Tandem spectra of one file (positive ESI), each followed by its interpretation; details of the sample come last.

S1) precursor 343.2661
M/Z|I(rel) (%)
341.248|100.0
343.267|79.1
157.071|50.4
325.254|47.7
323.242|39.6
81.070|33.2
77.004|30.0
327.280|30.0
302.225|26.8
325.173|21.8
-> Precursor loses H2O to 325.254. Low-mass fragments fit 81.070 C6H9+. No formula scored well. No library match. RT 446 s.

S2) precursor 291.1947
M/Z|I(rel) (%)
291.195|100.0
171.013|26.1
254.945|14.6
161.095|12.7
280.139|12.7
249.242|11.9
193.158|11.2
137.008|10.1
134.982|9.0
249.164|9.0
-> Best ion formula, uncertain: C16H28NaO3+. Another ion of the same compound would help confirm this. RT 447 s.

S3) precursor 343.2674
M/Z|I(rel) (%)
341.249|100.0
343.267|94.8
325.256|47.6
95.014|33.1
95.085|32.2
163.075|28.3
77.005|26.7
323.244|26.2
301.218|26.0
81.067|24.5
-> Precursor loses H2O to 325.256. No formula scored well. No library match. RT 447 s.

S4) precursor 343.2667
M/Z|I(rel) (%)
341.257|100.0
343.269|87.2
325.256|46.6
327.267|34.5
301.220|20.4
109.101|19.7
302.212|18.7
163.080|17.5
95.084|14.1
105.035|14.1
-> Precursor loses H2O to 325.256, C3H6 to 301.220. Low-mass fragments fit 109.101 C8H13+. No formula scored well. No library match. RT 448 s.

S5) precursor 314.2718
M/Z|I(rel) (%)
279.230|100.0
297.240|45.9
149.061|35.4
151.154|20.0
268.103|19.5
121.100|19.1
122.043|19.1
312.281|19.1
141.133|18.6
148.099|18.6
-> Best ion formula, uncertain: C18H36NO3+. A better scan would help confirm this. Much of the strong signal is not assigned to this ion. RT 449 s.

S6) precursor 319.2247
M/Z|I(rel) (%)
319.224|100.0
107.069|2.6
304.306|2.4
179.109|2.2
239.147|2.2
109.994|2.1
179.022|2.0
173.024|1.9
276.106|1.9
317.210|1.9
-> Best ion formula, uncertain: C18H32NaO3+. Another ion of the same compound would help confirm this. RT 449 s.

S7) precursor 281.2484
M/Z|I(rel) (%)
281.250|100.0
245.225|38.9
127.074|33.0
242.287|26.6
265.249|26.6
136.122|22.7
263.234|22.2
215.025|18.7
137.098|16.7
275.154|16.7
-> Ion formula C18H33O2+; adduct and structure open. Much of the strong signal is not assigned to this ion. RT 449 s.

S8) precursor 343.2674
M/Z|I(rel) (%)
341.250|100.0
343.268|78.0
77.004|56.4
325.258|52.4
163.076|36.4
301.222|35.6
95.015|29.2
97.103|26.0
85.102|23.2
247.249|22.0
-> Precursor loses H2O to 325.258, C3H6 to 301.222. Low-mass fragments fit 85.102 C6H13+. No formula scored well. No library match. RT 450 s.

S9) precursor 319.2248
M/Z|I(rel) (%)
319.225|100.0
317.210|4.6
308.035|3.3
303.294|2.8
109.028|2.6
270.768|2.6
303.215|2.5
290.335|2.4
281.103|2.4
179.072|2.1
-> Best ion formula, uncertain: C18H32NaO3+. Another ion of the same compound would help confirm this. RT 450 s.

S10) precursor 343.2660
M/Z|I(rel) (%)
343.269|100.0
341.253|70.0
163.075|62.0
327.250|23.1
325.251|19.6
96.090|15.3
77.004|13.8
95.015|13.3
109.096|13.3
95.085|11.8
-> No formula scored well. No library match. RT 451 s.

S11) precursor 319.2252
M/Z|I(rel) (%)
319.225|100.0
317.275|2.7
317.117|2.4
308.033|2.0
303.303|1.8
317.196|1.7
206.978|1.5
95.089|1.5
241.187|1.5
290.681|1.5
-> Ion formula C18H32NaO3+; adduct and structure open. Another ion of the same compound would help confirm this. RT 451 s.

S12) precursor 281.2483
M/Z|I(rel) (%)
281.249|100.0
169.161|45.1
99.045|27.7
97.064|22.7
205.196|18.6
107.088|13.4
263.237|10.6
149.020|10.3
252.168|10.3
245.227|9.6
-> Best ion formula, uncertain: C18H33O2+. RT 452 s.

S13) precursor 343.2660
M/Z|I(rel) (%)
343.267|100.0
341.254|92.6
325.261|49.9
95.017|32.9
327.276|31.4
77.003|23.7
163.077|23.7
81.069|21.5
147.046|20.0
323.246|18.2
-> No formula scored well. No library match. RT 452 s.

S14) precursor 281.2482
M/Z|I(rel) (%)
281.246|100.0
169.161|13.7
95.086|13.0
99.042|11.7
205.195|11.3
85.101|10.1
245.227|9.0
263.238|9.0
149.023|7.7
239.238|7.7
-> Ion formula C18H33O2+; adduct and structure open. RT 452 s.

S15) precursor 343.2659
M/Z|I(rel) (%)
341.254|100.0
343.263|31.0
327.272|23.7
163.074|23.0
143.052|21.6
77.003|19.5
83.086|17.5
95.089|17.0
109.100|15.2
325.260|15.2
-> Low-mass fragments fit 83.086 C6H11+. No formula scored well. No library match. RT 453 s.

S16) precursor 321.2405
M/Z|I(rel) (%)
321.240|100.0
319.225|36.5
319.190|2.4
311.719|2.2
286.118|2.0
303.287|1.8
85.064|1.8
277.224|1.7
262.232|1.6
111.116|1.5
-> Tentative formulas, best first: C20H33O3+, score 0.51. The first would be C20H32O3 as [M+H]+. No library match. RT 454 s.

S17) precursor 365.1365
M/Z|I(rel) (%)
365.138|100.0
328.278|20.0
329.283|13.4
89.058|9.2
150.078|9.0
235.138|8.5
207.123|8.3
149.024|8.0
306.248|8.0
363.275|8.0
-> Best ion formula, uncertain: C20H22NaO5+. RT 454 s.

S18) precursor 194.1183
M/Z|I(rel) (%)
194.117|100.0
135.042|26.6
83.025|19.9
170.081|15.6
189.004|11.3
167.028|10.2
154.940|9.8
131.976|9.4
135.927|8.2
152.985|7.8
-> Best ion formula, uncertain: C11H16NO2+. A better scan would help confirm this. RT 461 s.

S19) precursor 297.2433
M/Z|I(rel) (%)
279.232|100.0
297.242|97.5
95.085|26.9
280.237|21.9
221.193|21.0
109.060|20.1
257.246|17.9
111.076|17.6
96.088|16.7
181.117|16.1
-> Ion formula C18H33O3+; adduct and structure open. RT 461 s.

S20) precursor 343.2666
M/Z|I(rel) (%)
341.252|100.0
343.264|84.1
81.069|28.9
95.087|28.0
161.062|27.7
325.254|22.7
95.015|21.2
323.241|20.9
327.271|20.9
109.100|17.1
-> Tentative formulas, best first: C20H39O2S+, score 0.13. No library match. RT 461 s.

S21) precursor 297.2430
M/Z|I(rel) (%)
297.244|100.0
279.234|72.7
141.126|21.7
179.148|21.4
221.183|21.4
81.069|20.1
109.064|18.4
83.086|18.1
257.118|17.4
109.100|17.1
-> Ion formula C18H33O3+; adduct and structure open. RT 462 s.

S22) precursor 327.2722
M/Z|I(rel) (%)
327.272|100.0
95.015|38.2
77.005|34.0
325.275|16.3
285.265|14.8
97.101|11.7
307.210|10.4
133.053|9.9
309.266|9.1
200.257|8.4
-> Low-mass fragments fit 97.101 C7H13+. No formula scored well. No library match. RT 463 s.

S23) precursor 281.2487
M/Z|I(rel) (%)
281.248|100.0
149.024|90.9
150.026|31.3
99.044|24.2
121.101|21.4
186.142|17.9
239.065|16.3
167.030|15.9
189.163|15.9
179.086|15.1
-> Best ion formula, uncertain: C18H33O2+. Much of the strong signal is not assigned to this ion. RT 464 s.

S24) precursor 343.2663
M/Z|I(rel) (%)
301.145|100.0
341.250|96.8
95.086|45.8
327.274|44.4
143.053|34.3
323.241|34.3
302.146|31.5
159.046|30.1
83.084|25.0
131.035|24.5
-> Low-mass fragments fit 95.086 C7H11+. No formula scored well. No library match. RT 464 s.

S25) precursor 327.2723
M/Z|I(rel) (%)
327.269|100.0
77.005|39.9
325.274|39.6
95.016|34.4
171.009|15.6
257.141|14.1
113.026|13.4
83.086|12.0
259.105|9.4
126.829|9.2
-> Low-mass fragments fit 83.086 C6H11+. No formula scored well. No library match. RT 464 s.

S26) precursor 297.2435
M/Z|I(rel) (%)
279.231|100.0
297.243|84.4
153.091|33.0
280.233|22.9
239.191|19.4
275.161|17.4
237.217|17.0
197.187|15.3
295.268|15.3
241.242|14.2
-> Ion formula C18H33O3+; adduct and structure open. RT 465 s.

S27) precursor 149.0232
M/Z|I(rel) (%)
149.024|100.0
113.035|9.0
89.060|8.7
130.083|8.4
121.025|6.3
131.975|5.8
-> Best ion formula, uncertain: C8H5O3+. RT 465 s.

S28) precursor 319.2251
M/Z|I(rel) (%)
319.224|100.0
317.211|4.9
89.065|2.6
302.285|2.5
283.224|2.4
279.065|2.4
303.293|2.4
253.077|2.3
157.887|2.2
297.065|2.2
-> Ion formula C18H32NaO3+; adduct and structure open. Another ion of the same compound would help confirm this. RT 466 s.

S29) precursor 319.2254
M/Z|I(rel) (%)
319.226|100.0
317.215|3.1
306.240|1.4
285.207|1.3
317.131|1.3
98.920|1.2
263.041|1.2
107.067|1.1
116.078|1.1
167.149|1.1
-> Ion formula C18H32NaO3+; adduct and structure open. Another ion of the same compound would help confirm this. RT 467 s.

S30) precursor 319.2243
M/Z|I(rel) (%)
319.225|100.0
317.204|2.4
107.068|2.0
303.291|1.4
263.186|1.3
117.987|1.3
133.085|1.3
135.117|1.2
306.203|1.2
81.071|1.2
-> Ion formula C18H32NaO3+; adduct and structure open. Another ion of the same compound would help confirm this. RT 468 s.

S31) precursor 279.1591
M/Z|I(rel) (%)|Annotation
149.024|100.0|C8H5O3+
205.086|24.7|C12H13O3+ (loss of C4H10O)
167.037|7.4|
261.221|4.7|
155.142|4.1|C10H19O+
109.062|3.9|
148.981|3.6|
135.116|3.5|
136.083|3.4|
168.025|3.2|
-> Ion C16H23O4+, likely [M+H]+ of C16H22O4; structure open. Class: Benzene and substituted derivatives. A better scan would help confirm this. (p = 0.81). RT 468 s.

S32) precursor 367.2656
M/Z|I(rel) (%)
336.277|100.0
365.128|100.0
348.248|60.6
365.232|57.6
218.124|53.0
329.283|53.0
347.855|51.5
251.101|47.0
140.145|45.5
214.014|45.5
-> No formula scored well. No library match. RT 477 s.

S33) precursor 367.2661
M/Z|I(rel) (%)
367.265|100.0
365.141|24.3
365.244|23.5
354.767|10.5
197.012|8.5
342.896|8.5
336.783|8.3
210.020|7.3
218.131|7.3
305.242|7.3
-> No formula scored well. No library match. RT 480 s.

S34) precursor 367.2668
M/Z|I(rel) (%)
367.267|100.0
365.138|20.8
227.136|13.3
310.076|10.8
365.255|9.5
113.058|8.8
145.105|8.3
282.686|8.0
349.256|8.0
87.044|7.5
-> Precursor loses H2O to 349.256. Low-mass fragments fit 87.044 C4H7O2+. No formula scored well. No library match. RT 482 s.

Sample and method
Mass spectrometer: maXis
Run type: blank
Study: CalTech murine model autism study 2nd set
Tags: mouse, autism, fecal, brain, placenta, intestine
